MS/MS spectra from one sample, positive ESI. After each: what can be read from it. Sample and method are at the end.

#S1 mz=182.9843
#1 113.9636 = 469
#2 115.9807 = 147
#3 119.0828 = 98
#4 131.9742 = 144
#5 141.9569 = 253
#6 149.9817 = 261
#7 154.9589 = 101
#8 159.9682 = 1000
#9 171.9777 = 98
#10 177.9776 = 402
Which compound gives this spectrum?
Likely inorganic or metal-containing ion. Estimated probability 0.80. RT = 105 s

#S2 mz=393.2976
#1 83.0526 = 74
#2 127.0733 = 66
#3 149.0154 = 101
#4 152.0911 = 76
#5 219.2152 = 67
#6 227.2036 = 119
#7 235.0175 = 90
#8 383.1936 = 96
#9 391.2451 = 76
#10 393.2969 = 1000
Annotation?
Unassigned. RT = 146 s

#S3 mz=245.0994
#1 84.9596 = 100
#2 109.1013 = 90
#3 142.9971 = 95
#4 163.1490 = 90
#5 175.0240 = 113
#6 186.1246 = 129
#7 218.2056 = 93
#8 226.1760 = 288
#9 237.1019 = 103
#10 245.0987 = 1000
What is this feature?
Unassigned. RT = 156 s

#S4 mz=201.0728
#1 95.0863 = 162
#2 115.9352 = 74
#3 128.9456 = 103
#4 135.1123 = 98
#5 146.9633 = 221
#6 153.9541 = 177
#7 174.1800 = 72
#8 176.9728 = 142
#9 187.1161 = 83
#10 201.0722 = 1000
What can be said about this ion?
Likely inorganic or metal-containing ion. This scan alone may not settle the call. Estimated probability 0.78. RT = 44 s

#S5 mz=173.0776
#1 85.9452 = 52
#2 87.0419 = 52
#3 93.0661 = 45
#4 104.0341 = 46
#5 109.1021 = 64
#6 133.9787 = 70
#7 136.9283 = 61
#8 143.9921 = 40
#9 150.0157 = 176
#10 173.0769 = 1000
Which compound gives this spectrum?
Tentative composition C6H14NaO4+. This ion alone may not settle the call. RT = 100 s

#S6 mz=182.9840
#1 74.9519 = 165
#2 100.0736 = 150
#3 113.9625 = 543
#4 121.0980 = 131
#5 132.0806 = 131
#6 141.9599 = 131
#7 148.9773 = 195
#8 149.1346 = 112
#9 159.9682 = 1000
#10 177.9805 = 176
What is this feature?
Likely inorganic or metal-containing ion. This scan alone may not settle the call. Estimated probability 0.64. RT = 55 s

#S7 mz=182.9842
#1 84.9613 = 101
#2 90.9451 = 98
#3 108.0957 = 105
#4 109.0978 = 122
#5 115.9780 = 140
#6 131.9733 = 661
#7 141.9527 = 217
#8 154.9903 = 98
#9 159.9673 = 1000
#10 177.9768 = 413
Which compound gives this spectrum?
Likely inorganic or metal-containing ion. This scan alone may not settle the call. Estimated probability 0.71. RT = 122 s

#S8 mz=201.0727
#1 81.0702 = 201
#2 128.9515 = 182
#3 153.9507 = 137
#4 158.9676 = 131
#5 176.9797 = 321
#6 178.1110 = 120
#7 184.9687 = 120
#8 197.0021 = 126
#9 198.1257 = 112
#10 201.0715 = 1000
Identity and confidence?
Likely inorganic or metal-containing ion. This scan alone may not settle the call. Estimated probability 0.77. RT = 45 s

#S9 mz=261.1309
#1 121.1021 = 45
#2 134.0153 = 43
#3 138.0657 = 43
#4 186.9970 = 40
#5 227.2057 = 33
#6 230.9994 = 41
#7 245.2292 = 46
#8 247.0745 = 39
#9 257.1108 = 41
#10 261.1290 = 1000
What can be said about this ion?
The ion is C10H22NaO6+. This ion alone may not settle the call. RT = 111 s

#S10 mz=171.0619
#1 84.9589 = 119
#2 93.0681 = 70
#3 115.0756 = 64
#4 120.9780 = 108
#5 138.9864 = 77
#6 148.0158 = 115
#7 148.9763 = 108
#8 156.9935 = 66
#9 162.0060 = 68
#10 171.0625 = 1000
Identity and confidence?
Tentative composition C6H12NaO4+. This ion alone may not settle the call. RT = 84 s

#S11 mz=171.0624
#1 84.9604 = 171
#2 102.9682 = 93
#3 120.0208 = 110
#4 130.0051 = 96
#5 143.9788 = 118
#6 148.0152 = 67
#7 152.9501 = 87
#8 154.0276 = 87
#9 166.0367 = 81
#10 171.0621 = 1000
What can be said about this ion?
Tentative composition C6H12NaO4+. This ion alone may not settle the call. RT = 117 s

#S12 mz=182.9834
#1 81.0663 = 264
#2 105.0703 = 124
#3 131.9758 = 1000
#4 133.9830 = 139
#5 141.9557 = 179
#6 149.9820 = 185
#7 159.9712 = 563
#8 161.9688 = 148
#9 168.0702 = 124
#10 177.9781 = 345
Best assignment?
Likely inorganic or metal-containing ion. This scan alone may not settle the call. Estimated probability 0.76. RT = 72 s

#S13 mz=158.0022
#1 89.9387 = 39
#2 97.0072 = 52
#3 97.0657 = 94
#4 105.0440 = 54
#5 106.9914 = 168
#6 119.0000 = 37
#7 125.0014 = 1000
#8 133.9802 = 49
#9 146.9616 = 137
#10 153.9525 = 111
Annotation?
No annotation. RT = 109 s

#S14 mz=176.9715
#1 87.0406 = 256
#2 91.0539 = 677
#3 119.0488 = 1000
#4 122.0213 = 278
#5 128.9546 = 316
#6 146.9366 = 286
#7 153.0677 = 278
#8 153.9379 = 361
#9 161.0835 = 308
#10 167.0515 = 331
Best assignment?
Tentative composition CH7O6P2+. Much of the strong signal is not assigned to this ion. RT = 53 s

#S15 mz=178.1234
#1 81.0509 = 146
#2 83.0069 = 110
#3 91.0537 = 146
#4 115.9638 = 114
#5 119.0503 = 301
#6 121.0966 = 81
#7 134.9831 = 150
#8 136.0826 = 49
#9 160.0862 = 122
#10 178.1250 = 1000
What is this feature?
Neutral losses: C3H9N to 119.0503. By mass alone: 91.0537 C7H7+. RT = 160 s

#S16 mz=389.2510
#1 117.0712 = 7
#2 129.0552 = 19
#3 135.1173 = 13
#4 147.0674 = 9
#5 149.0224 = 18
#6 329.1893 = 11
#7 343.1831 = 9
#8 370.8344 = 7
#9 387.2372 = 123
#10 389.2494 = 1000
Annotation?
By mass alone: 135.1173 C10H15+, 129.0552 C6H9O3+. RT = 164 s

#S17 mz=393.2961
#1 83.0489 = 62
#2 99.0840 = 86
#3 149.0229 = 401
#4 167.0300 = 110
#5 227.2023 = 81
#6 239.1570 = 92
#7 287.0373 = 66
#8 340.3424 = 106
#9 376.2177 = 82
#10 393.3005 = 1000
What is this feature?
Unknown. RT = 156 s

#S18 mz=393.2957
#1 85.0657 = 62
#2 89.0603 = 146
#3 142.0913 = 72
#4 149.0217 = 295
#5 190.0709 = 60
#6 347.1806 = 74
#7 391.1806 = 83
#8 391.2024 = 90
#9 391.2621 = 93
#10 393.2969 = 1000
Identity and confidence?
By mass alone: 89.0603 C4H9O2+, 85.0657 C5H9O+. RT = 153 s

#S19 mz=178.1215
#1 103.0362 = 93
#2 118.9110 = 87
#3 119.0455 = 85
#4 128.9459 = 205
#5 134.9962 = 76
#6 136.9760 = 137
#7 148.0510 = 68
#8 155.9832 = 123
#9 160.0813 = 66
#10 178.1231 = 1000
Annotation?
Tentative composition C11H16NO+. This scan alone may not settle the call. RT = 138 s

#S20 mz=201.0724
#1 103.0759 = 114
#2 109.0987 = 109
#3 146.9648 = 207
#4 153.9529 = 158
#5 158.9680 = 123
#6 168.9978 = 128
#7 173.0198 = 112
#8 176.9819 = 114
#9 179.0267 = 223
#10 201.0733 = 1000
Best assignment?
Likely inorganic or metal-containing ion. This scan alone may not settle the call. Estimated probability 0.75. RT = 75 s

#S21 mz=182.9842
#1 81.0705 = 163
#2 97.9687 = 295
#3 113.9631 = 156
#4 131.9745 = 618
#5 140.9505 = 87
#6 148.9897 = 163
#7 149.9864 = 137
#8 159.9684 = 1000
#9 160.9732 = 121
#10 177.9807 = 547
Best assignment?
Likely inorganic or metal-containing ion. Estimated probability 0.80. RT = 73 s

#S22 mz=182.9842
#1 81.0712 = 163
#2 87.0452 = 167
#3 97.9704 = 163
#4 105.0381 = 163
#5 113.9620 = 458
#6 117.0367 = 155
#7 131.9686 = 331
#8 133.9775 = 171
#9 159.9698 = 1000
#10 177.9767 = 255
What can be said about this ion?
Likely inorganic or metal-containing ion. This scan alone may not settle the call. Estimated probability 0.76. RT = 54 s

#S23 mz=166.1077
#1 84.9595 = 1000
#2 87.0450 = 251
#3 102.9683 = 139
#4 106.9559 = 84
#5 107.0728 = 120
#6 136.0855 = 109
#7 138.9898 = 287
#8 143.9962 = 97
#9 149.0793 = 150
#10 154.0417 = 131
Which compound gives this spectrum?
Tentative composition C6H16NO4+. This scan alone may not settle the call. Much of the strong signal is not assigned to this ion. RT = 57 s

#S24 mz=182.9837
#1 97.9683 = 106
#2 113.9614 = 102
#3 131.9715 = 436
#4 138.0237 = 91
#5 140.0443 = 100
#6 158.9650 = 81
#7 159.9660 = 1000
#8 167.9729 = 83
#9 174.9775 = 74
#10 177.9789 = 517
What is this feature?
Likely inorganic or metal-containing ion. Estimated probability 0.80. RT = 105 s

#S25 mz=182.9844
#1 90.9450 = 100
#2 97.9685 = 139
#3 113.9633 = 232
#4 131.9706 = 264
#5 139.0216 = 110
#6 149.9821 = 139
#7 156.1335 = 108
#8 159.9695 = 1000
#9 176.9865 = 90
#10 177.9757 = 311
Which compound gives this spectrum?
Likely inorganic or metal-containing ion. Estimated probability 0.80. RT = 49 s

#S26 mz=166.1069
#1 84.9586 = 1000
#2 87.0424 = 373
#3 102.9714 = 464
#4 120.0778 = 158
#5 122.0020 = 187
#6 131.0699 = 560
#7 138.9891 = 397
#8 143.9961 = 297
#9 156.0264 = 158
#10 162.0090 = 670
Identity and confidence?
Tentative composition C6H16NO4+. This scan alone may not settle the call. Much of the strong signal is not assigned to this ion. RT = 59 s

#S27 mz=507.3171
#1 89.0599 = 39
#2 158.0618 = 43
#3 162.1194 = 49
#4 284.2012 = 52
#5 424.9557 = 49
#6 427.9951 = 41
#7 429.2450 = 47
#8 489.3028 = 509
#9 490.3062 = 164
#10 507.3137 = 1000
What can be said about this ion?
By mass alone: 89.0599 C4H9O2+. RT = 168 s

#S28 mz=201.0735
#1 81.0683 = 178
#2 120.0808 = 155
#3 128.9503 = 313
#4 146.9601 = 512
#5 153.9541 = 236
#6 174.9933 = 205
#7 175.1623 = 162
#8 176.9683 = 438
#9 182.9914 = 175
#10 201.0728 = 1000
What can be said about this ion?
Likely inorganic or metal-containing ion. This scan alone may not settle the call. Estimated probability 0.78. RT = 44 s

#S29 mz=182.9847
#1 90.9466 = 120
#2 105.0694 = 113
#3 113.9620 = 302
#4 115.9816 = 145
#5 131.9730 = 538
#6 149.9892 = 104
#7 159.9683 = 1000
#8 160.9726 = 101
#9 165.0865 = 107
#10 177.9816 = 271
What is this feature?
Likely inorganic or metal-containing ion. This scan alone may not settle the call. Estimated probability 0.78. RT = 73 s

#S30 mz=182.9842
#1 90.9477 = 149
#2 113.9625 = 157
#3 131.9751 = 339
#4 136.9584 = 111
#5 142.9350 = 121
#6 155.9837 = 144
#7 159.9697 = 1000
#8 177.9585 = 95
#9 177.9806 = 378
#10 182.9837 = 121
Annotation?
Likely inorganic or metal-containing ion. This scan alone may not settle the call. Estimated probability 0.78. RT = 51 s

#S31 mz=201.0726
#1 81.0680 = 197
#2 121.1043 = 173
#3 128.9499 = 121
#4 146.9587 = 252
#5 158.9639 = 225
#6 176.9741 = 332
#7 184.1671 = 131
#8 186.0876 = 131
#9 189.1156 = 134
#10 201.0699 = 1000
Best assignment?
Likely inorganic or metal-containing ion. This scan alone may not settle the call. Estimated probability 0.77. RT = 76 s

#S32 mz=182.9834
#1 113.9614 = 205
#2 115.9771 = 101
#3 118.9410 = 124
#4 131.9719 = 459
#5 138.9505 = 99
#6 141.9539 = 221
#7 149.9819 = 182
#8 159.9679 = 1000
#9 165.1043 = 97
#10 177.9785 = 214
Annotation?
Likely inorganic or metal-containing ion. Estimated probability 0.80. RT = 65 s

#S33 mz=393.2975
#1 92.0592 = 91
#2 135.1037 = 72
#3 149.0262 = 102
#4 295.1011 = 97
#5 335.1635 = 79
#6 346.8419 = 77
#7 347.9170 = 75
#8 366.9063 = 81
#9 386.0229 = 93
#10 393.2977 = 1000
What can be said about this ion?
Tentative composition C24H41O4+. This scan alone may not settle the call. RT = 141 s

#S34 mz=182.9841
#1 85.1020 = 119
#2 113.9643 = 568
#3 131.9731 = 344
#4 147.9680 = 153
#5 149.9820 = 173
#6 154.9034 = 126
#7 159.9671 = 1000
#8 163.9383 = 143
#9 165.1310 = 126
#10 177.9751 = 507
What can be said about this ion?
Likely inorganic or metal-containing ion. Estimated probability 0.80. RT = 74 s

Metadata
Mass spectrometer: maXis
Study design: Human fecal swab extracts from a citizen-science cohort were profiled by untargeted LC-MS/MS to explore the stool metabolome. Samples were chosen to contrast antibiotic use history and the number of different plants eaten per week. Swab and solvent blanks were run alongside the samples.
Run type: blank
Data set: AMG 500 09202016
